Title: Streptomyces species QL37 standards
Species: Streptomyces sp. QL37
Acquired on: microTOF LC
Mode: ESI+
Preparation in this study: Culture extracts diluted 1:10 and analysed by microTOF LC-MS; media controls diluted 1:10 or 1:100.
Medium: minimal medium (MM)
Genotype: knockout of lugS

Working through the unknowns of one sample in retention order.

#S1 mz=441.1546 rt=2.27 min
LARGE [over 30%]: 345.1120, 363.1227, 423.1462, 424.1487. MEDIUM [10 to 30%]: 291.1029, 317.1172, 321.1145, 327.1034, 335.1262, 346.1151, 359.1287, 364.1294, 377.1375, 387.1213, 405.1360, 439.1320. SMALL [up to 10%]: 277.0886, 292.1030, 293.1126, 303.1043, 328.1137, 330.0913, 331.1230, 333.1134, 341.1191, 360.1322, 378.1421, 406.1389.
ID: Neutral losses: 3 H2O to 387.1213, CH2O2 + H2O to 377.1375. Candidate ion formulas, none certain: C22H26NaO8+ (93% of fragment height). If right, neutral C22H26O8, [M+Na]+. If C22H26NaO8+: fragment formulas: 423.1462 C22H24NaO7+, 377.1375 C21H22NaO5+, 321.1145 C20H17O4+, 293.1126 C17H18NaO3+. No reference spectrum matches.

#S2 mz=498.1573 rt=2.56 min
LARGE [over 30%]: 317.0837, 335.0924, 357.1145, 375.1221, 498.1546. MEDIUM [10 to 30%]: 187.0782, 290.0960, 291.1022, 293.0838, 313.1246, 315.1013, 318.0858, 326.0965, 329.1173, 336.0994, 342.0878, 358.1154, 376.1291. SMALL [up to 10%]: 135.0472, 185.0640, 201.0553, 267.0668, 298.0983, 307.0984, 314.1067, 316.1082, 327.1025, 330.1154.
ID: Probably not a sample metabolite as such: iron adduct ion, FeC17H34N2O11+. Estimated probability 0.67.

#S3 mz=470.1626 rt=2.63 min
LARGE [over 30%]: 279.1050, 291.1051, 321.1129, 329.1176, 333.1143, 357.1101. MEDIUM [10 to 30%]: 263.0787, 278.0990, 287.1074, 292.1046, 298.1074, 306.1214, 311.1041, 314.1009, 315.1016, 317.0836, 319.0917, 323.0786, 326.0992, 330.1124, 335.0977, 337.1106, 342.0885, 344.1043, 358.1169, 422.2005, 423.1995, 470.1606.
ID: Candidate ion formulas, none certain: C28H24NO6+ (88% of fragment height). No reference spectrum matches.
